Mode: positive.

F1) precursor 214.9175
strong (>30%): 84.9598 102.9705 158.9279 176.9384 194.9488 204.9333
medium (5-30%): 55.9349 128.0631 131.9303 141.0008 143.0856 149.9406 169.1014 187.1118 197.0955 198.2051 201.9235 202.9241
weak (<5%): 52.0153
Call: Reads as inorganic or metal-containing ion. Estimated probability 0.80. Eluted at 1.1 min.

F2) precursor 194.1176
strong (>30%): 135.0441 [C8H7O2+] 194.1177 [precursor]
medium (5-30%): 58.0657 [C3H8N+] 138.0663 188.9244
weak (<5%): 84.9600 105.0699 107.0491 [C7H7O+] 121.1015 135.0808 135.1177 136.0475 147.0808 149.0600 149.0961 170.9142 177.0910
Call: Tentatively (4-carboxyphenyl)methyl-trimethylazanium, C[N+](C)(C)Cc1ccc(C(=O)O)cc1 or a related isomer (C11H16NO2, [M]+). Estimated probability 0.51. Eluted at 1.1 min.
Possible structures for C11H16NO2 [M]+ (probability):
- 38% (4-carboxyphenyl)methyl-trimethylazanium, C[N+](C)(C)Cc1ccc(C(=O)O)cc1
- 3% (3-carboxyphenyl)methyl-trimethylazanium, C[N+](C)(C)Cc1cccc(C(=O)O)c1
- 59% something else

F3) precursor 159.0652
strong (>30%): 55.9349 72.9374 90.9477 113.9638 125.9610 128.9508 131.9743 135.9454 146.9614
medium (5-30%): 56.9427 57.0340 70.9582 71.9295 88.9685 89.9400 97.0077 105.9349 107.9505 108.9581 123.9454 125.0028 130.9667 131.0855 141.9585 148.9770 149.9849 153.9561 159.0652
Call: Tentative composition C7H11O4+. This scan alone may not settle the call. Much of the strong signal is not assigned to this ion. Eluted at 1.6 min.

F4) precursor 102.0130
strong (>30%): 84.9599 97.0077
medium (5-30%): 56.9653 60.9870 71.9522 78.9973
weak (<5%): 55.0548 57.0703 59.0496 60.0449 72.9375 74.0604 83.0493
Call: Reads as inorganic or metal-containing ion. Estimated probability 0.80. Eluted at 1.3 min.

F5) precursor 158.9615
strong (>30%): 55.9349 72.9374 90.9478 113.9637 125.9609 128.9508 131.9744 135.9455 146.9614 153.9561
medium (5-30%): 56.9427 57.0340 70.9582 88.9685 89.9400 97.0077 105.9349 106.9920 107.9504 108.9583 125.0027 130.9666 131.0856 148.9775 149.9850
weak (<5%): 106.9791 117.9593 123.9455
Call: Reads as inorganic or metal-containing ion. Estimated probability 0.80. Eluted at 1.6 min.

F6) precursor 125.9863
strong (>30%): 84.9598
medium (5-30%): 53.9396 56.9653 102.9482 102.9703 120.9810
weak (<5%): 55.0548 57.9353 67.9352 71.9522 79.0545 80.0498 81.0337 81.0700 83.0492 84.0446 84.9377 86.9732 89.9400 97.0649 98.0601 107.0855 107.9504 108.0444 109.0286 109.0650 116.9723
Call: Probably not a sample metabolite as such: calcium adduct ion, CaC3H4NO2+. Estimated probability 0.65. Eluted at 1.1 min.

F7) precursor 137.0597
strong (>30%): 67.0547 [C5H7+] 81.0702 [C6H9+] 91.0545 [C7H7+] 109.0650 [C7H9O+] 109.1013 114.9710 137.0597 [precursor]
medium (5-30%): 55.9350 78.9500 79.0545 [C6H7+] 80.0500 81.0334 [C5H5O+] 93.0700 [C7H9+] 95.0491 [C6H7O+] 95.0608 95.0856 96.0445 110.0602 110.0961 119.0857 126.0460
weak (<5%): 53.9464 55.0183 69.0339 [C4H5O+] 82.0656 105.9675 129.1360
Call: Ion formula C8H9O2+; adduct and structure open. Estimated probability 0.99. Eluted at 1.3 min.

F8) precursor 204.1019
strong (>30%): 176.1069 [C11H14NO+] 204.1020 [precursor]
medium (5-30%): 84.9598 159.0812 [C11H11O+]
weak (<5%): 105.0700 [C8H9+] 131.0861 [C10H11+] 147.1162 159.1173 161.0963 [C11H13O+] 175.1109 184.9201 187.0755 [C12H11O2+]
Call: Ion formula C12H14NO2+; adduct and structure open. Estimated probability 1.00. Eluted at 1.1 min.
Possible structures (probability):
- 30% Metaxalone, Cc1cc(C)cc(OCC2CN=C(O)O2)c1 as [M+H-H2O]+
- 6% N-[2-[4-(2-oxopropyl)phenyl]ethenyl]formamide, CC(=O)Cc1ccc(C=CNC=O)cc1 as [M+H]+
- 64% something else

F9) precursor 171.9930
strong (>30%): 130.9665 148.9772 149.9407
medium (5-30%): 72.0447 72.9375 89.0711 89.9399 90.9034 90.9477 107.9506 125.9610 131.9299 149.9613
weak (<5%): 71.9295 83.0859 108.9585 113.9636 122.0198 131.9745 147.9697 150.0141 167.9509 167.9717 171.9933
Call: Reads as inorganic or metal-containing ion. Estimated probability 0.80. Eluted at 1.4 min.

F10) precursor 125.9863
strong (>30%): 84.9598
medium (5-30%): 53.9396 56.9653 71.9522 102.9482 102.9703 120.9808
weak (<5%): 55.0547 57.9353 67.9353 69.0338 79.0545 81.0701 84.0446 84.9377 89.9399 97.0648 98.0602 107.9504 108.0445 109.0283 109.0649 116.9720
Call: Probably not a sample metabolite as such: calcium adduct ion, CaC3H4NO2+. Estimated probability 0.65. Eluted at 1.6 min.

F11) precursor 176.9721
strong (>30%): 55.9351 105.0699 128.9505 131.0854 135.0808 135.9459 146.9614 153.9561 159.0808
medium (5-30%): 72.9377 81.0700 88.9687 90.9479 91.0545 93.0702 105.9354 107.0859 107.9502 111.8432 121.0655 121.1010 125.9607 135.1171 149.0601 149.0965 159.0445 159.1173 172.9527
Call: Reads as inorganic or metal-containing ion. Estimated probability 0.80. Eluted at 1.6 min.

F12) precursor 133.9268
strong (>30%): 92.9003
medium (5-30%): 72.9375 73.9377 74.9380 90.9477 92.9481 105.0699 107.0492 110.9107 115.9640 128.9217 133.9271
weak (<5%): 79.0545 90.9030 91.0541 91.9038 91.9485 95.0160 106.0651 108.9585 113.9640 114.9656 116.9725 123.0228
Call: Reads as inorganic or metal-containing ion. Estimated probability 0.80. Eluted at 1.5 min.

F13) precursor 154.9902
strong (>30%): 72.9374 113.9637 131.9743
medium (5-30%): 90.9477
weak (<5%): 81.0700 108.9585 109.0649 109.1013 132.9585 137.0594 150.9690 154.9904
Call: Reads as inorganic or metal-containing ion. Estimated probability 0.80. Eluted at 1.6 min.

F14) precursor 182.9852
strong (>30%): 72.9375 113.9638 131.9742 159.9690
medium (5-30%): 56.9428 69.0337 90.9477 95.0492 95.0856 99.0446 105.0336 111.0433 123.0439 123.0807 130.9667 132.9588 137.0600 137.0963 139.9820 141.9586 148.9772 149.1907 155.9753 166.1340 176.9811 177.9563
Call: Reads as inorganic or metal-containing ion. Estimated probability 0.80. Eluted at 1.6 min.

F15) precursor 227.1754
strong (>30%): 100.1122 [C6H14N+] 227.1755 [precursor]
medium (5-30%): 185.9284 203.9387 208.9434 209.1653 [C12H21N2O+]
weak (<5%): 113.0443 221.9047 224.9272
Call: Likely formula C12H22N2O2 ([M+H]+, ion C12H23N2O2+). Estimated probability 0.80. Eluted at 1.3 min.

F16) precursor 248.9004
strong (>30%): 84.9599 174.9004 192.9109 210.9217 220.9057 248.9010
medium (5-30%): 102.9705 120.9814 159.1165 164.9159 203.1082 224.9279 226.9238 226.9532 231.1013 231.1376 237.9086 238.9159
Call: Reads as inorganic or metal-containing ion. Estimated probability 0.80. Eluted at 1.1 min.

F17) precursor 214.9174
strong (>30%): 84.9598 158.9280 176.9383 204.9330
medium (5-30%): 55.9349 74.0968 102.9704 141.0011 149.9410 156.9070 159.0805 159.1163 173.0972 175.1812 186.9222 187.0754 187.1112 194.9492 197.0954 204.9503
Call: Reads as inorganic or metal-containing ion. Estimated probability 0.80. Eluted at 1.6 min.

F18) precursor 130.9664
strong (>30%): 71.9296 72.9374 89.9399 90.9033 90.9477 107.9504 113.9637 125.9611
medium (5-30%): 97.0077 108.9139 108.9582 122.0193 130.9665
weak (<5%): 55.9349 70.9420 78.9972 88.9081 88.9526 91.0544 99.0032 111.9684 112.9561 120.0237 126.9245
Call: Reads as inorganic or metal-containing ion. Estimated probability 0.80. Eluted at 1.3 min.

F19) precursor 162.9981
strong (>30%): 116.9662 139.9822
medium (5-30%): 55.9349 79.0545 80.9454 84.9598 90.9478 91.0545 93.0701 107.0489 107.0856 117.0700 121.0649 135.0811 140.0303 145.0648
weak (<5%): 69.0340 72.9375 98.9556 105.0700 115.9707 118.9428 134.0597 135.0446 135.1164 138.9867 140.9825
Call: Reads as inorganic or metal-containing ion. Estimated probability 0.80. Eluted at 1.1 min.

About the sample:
Mass spectrometer: Q Exactive
Material: standard mix
Run type: standard
Study: SEED - Saliva Dataset
